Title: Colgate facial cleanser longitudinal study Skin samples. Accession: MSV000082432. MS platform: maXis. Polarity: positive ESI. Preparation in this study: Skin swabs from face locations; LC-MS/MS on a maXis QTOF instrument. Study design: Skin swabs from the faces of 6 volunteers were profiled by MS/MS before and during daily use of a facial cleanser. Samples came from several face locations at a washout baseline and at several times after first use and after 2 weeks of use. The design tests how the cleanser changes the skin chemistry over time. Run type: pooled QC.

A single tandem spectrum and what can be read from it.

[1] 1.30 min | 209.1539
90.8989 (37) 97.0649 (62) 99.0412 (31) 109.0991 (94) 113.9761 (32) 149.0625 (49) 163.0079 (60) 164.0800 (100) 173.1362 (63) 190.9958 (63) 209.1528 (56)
Tentative composition C13H21O2+. The call may need more than this one scan.
